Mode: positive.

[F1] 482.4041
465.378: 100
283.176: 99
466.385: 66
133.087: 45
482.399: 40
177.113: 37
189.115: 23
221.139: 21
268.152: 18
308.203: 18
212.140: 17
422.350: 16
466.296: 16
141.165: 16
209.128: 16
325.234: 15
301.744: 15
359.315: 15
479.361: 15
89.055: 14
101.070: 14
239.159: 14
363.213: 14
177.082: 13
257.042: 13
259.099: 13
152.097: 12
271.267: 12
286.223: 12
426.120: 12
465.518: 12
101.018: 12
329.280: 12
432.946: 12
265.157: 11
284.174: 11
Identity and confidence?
Ion formula probably C25H56NO7+. This scan alone may not settle the call. Elutes at 6.9 min.

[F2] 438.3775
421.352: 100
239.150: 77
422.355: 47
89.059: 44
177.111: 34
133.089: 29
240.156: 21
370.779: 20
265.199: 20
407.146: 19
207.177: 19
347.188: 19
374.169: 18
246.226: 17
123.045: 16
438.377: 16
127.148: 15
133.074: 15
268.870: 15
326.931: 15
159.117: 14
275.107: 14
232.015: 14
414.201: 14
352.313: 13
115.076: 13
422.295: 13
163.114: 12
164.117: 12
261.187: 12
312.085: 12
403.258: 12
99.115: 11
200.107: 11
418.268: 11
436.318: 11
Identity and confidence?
Ion formula probably C23H52NO6+. This ion alone may not settle the call. Confidence 0.83. Elutes at 6.9 min.
Peak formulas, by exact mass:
99.115 C7H15+
115.076 C6H11O2+
123.045 C7H7O2+
127.148 C9H19+
159.117 C12H15+
163.114 C11H15O+
239.150 C10H23O6+
265.199 C13H29O5+
421.352 C23H49O6+
438.377 C23H52NO6+ (precursor)

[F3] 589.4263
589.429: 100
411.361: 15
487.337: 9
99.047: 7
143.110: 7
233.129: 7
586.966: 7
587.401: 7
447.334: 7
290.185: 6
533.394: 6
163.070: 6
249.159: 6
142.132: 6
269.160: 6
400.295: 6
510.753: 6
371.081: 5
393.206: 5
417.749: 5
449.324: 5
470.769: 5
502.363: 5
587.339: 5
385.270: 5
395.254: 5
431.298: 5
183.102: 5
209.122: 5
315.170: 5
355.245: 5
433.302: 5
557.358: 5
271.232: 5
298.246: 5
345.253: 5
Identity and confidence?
Ion formula probably C30H62NaO9+. This ion alone may not settle the call. Elutes at 7.3 min.

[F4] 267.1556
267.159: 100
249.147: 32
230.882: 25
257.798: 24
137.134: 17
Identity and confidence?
Ion formula probably C13H24NaO4+. Elutes at 7.3 min.

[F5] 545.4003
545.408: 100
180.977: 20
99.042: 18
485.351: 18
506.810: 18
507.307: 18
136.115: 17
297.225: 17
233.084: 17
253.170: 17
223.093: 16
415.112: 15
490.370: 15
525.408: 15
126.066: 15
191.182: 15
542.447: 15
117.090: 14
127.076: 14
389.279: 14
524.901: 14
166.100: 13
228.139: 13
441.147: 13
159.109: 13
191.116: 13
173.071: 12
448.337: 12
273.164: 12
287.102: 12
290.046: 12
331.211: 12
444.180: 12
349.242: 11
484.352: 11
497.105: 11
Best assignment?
Ion formula probably C28H58NaO8+. This ion alone may not settle the call. Some main peaks are unassigned, so the spectrum may be mixed. Elutes at 7.3 min.

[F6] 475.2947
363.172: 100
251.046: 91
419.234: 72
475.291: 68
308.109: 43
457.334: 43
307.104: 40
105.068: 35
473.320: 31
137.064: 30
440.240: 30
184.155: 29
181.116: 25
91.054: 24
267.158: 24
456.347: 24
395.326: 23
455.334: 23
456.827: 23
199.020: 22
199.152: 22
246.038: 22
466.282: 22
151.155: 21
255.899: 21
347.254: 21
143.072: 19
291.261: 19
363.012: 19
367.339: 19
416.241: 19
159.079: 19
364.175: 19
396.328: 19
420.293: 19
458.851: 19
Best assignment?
Mass differences fit C4H8 to 419.234, HPO3 to 395.326. No confident formula. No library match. Elutes at 7.5 min.

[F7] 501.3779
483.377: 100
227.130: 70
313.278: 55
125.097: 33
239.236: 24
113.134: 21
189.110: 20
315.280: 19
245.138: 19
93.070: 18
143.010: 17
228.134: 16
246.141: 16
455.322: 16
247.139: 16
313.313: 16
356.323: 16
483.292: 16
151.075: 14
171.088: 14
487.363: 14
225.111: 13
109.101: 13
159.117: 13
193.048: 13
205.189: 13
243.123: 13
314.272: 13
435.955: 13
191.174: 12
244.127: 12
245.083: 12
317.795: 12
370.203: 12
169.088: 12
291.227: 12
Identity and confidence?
The ion is C28H53O7+. This ion alone may not settle the call. Some main peaks are unassigned, so the spectrum may be mixed. Elutes at 7.7 min.

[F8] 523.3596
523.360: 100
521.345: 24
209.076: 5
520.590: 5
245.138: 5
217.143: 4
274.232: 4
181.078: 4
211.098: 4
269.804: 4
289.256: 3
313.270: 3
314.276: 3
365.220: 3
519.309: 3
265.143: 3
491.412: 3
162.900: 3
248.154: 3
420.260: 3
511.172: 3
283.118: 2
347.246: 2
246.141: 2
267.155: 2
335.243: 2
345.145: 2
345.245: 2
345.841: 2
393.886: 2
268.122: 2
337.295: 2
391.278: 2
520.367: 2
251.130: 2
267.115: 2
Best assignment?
Ion formula probably C28H52NaO7+. This ion alone may not settle the call. Elutes at 7.8 min.

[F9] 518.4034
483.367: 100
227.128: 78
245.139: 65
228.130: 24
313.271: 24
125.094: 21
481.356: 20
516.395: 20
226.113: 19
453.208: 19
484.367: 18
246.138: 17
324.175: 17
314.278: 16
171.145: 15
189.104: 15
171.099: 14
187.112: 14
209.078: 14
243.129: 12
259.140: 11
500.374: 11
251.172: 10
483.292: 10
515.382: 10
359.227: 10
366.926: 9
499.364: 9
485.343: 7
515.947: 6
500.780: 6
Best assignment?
Ion formula probably C28H56NO7+. Elutes at 7.8 min.
Peak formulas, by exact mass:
187.112 C13H15O+
227.128 C12H19O4+
245.139 C12H21O5+
313.271 C19H37O3+
483.367 C28H51O6+
484.367 C27H50NO6+

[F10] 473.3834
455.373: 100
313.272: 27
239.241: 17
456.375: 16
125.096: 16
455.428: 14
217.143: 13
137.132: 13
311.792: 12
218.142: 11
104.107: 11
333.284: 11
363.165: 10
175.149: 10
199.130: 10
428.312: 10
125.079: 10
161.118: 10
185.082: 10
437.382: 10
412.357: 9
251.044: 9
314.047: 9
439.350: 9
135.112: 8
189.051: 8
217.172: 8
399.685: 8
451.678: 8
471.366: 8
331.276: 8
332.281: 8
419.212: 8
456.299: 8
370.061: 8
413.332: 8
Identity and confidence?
Ion formula probably C27H53O6+. Elutes at 7.9 min.
Peak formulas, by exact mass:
125.096 C8H13O+
137.132 C10H17+
161.118 C8H17O3+
175.149 C13H19+
185.082 C9H13O4+
217.143 C11H21O4+
313.272 C19H37O3+
455.373 C27H51O5+

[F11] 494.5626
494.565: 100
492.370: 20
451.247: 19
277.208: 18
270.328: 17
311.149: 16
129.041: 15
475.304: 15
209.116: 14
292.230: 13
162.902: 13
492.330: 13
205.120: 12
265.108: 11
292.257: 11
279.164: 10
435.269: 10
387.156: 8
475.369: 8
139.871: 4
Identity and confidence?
Ion formula probably C34H72N+. This scan alone may not settle the call. Some main peaks are unassigned, so the spectrum may be mixed. Elutes at 8.1 min.

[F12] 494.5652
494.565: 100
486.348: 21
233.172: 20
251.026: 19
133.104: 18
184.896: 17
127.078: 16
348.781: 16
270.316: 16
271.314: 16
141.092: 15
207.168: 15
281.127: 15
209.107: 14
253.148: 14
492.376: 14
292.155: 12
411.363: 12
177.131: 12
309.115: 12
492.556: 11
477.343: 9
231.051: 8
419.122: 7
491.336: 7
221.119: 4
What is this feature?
Ion formula probably C34H72N+. This scan alone may not settle the call. Some main peaks are unassigned, so the spectrum may be mixed. Elutes at 8.2 min.

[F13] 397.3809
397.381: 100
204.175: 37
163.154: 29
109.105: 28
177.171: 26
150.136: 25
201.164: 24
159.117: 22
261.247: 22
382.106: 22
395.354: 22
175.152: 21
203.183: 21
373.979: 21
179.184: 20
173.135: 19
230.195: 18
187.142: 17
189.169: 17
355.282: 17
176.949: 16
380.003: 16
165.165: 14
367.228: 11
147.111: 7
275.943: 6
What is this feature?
Small ions: 165.165 C12H21+, 163.154 C6H19N4O+, 147.111 C6H15N2O2+. No confident formula. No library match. Elutes at 8.4 min.

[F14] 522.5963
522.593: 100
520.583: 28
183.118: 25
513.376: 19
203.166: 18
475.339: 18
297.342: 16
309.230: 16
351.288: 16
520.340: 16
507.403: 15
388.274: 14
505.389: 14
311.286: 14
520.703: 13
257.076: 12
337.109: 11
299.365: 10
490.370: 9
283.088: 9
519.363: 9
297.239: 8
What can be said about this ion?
Ion formula probably C36H76N+. Elutes at 8.4 min.

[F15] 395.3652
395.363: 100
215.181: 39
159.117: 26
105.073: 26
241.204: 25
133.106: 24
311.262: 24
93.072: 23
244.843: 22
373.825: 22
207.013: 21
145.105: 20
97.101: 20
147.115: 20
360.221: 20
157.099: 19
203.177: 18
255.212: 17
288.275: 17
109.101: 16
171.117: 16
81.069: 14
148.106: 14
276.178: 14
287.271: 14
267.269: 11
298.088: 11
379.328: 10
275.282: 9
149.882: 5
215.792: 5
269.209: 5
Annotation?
Ion formula probably C29H47+. This scan alone may not settle the call. Elutes at 8.4 min.

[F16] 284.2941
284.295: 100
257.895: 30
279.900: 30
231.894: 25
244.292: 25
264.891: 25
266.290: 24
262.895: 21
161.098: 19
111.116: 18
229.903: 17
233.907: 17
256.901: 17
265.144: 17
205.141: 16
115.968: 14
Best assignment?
Ion formula probably C18H38NO+. Some main peaks are unassigned, so the spectrum may be mixed. Elutes at 8.4 min.

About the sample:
MS platform: maXis
Method: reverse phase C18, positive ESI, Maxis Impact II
Run type: blank
Study: Lululemon clothes study
MassIVE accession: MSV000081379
